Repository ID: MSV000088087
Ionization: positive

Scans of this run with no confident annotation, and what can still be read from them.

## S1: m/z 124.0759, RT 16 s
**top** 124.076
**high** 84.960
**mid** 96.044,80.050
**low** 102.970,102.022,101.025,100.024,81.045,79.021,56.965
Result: Likely formula C7H9NO ([M+H]+, ion C7H10NO+).

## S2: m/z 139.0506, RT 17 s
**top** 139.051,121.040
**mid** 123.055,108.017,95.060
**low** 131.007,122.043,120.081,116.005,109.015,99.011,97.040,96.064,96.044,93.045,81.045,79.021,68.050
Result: Assigned ions: 121.040 C6H5N2O+, 95.060 C5H7N2+. Likely Urocanic acid, O=C(O)C=Cc1cnc[nH]1 (C6H6N2O2, [M+H]+). Class: Azoles. Estimated probability 0.88.
Possible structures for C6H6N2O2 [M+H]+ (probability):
Urocanic acid, O=C(O)C=Cc1cnc[nH]1 88%
something else 12%

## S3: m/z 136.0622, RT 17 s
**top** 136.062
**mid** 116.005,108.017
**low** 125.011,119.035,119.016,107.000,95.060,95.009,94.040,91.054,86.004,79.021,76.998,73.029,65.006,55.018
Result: Best ion formula, uncertain: C5H6N5+. A better scan would help confirm this.

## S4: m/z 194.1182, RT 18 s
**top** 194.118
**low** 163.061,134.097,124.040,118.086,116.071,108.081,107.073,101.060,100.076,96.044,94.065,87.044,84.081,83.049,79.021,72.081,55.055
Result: Best ion formula, uncertain: C11H16NO2+. Estimated probability 0.90.
Possible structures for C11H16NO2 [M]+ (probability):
5-(1-methylpyridin-1-ium-2-yl)pentanoic acid, C[n+]1ccccc1CCCCC(=O)O 11%
something else 89%

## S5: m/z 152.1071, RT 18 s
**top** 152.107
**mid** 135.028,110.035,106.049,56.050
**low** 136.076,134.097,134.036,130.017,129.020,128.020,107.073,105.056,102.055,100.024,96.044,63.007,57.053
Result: Likely formula C9H13NO ([M+H]+, ion C9H14NO+).

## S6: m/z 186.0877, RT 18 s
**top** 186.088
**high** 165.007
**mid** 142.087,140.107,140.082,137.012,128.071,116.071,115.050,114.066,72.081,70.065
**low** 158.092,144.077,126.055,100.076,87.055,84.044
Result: Best ion formula, uncertain: C7H12N3O3+. Estimated probability 0.56.

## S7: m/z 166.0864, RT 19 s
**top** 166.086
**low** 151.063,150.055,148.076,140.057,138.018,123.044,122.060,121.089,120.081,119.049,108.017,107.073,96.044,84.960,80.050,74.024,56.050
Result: Likely formula C9H11NO2 ([M+H]+, ion C9H12NO2+). Estimated probability 0.73.
Possible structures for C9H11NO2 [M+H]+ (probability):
4-(Dimethylamino)benzoic acid, CN(C)c1ccc(C(=O)O)cc1 27%
something else 73%

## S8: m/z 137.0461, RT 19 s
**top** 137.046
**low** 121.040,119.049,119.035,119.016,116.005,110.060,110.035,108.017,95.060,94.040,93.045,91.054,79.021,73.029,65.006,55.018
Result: The ion is C5H5N4O+.

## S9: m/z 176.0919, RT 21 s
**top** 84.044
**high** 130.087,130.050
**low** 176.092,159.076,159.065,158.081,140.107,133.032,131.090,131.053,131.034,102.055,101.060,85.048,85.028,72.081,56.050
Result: Likely Poly(gamma-ethyl L-glutamate), CCOC(=O)CCC(N)C(=O)O (C7H13NO4, [M+H]+). Class: Carboxylic acids and derivatives. Estimated probability 0.76.
Possible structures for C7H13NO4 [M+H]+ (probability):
Poly(gamma-ethyl L-glutamate), CCOC(=O)CCC(N)C(=O)O 76%
something else 24%

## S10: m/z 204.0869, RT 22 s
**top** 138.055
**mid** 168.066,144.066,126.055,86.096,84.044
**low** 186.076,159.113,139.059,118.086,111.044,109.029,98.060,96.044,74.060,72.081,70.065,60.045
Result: Fragment formulas: 144.066 C6H10NO3+, 138.055 C7H8NO2+, 126.055 C6H8NO2+, 84.044 C4H6NO+. Likely N-acetylglucosamine, CC(=O)NC1C(O)OC(CO)C(O)C1O or a close isomer (C8H15NO6, [M+H-H2O]+). Class: Organooxygen compounds. Estimated probability 0.74.
Possible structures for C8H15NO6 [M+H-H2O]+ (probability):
N-acetylglucosamine, CC(=O)NC1C(O)OC(CO)C(O)C1O 43%
N-Acetyl-D-Mannosamine, CC(=O)NC(C=O)C(O)C(O)C(O)CO 5%
CC(=O)NC1C(O)C(O)OC(CO)C1O 4%
something else 48%

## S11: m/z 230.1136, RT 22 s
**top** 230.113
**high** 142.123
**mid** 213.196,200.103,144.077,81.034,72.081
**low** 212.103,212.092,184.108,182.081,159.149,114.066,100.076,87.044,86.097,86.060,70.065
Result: Fragments: 142.123 C8H16NO+, 81.034 C5H5O+, 72.081 C4H10N+. Best ion formula, uncertain: C9H16N3O4+. Estimated probability 0.88.

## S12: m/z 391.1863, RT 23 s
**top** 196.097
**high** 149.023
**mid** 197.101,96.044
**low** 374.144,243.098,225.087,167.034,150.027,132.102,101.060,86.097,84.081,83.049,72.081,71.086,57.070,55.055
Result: Peaks explained: 196.097 C10H14NO3+, 149.023 C8H5O3+, 132.102 C6H14NO2+, 101.060 C5H9O2+, 96.044 C5H6NO+, 86.097 C5H12N+. Best ion formula, uncertain: C20H27N2O6+. Estimated probability 0.51.

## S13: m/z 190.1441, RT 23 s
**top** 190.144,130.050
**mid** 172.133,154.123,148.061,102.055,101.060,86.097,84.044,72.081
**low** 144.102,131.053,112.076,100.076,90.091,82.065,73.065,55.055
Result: Likely formula C9H19NO3 ([M+H]+, ion C9H20NO3+). Estimated probability 0.87.

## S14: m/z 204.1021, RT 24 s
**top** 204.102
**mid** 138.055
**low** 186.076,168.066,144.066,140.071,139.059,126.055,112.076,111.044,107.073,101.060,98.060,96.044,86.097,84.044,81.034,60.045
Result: Best ion formula, uncertain: C12H14NO2+. Estimated probability 0.77.

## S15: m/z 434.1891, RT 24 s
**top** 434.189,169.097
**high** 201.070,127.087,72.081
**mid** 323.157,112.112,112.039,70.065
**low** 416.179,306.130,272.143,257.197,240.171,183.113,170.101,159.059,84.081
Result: Likely formula C17H31N5O4S2 ([M+H]+, ion C17H32N5O4S2+). Class: Carboxylic acids and derivatives. Estimated probability 0.87.

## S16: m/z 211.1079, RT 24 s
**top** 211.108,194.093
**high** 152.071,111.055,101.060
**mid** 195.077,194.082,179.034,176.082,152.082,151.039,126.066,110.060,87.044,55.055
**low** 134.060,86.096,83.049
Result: Best ion formula, uncertain: C10H15N2O3+. Estimated probability 0.59.

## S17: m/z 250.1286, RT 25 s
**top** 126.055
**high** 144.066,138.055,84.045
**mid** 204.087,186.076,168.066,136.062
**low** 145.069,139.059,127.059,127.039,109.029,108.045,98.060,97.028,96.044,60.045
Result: Main product ions: 204.087 C8H14NO5+, 186.076 C8H12NO4+, 144.066 C6H10NO3+, 138.055 C7H8NO2+, 126.055 C6H8NO2+, 84.045 C4H6NO+. Tentatively CCOC1OC(CO)C(O)C(O)C1NC(C)=O (C10H19NO6, [M+H]+). Class: Organooxygen compounds. Estimated probability 0.70.
Possible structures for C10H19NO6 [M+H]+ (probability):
CCOC1OC(CO)C(O)C(O)C1NC(C)=O 70%
something else 30%

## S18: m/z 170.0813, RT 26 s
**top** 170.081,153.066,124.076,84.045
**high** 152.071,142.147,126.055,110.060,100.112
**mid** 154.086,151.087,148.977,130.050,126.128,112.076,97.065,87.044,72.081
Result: Fragment formulas: 152.071 C8H10NO2+, 126.055 C6H8NO2+, 124.076 C7H10NO+, 110.060 C6H8NO+, 87.044 C4H7O2+, 84.045 C4H6NO+. The ion is C8H12NO3+. Estimated probability 0.99.

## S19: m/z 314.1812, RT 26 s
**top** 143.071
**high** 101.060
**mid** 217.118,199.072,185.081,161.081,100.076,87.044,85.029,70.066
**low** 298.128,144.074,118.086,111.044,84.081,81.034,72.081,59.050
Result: Fragments: 143.071 C7H11O3+, 101.060 C5H9O2+, 85.029 C4H5O2+. Best ion formula, uncertain: C12H28NO8+. Estimated probability 0.81.

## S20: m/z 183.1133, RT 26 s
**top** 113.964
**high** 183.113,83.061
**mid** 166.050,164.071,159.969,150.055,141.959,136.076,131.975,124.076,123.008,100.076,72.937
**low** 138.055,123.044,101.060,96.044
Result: Best ion formula, uncertain: C9H15N2O2+. This spectrum alone may not be enough to confirm it. Much of the strong signal is not assigned to this ion.

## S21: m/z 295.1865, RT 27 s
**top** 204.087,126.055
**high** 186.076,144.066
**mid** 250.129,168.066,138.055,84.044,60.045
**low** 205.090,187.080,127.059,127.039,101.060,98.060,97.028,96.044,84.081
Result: Peaks explained: 250.129 C10H20NO6+, 144.066 C6H10NO3+, 138.055 C7H8NO2+, 126.055 C6H8NO2+. Likely formula C12H23NO6 ([M+NH4]+, ion C12H27N2O6+). Class: Organooxygen compounds. Estimated probability 0.91.
Possible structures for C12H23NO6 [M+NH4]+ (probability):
CCC(C)OC1OC(CO)C(O)C(O)C1NC(C)=O 9%
CCCCOC1OC(CO)C(O)C(O)C1NC(C)=O 9%
tert-Butyl 2-acetamido-2-deoxy-b-glucopyranoside, CC(=O)NC1C(OC(C)(C)C)OC(CO)C(O)C1O 9%
something else 73%

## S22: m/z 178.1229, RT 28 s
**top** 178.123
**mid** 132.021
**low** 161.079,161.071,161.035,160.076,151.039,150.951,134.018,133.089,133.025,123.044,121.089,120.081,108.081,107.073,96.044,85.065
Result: The ion is C11H16NO+. A better scan would help confirm this.

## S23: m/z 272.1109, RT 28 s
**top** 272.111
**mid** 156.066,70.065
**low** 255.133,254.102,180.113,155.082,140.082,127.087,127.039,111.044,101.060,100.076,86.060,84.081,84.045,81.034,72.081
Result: Best ion formula, uncertain: C10H19NNaO6+. This ion alone may not settle the call. Estimated probability 0.89.

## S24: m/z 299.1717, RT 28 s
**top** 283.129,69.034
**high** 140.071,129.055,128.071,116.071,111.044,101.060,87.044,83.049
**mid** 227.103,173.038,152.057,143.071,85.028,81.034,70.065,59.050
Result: Best ion formula, uncertain: C13H23N4O4+. A better scan would help confirm this. Estimated probability 0.70.
Possible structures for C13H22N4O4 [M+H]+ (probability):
CCCC(=O)NC(CCCN=C1NC(=O)C(C)N1)C(=O)O (in silico) 11%
something else 89%

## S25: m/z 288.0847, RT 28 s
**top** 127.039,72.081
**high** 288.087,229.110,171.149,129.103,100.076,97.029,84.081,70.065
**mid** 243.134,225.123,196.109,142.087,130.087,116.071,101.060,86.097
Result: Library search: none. Candidate ion formulas, none certain: C8H19NO8P+ (score 0.14, explains 65%). Fragments with one fitting formula: 127.039 C6H7O3+, 72.081 C4H10N+, 70.065 C4H8N+. Possible markers: 70.065 (proline immonium).
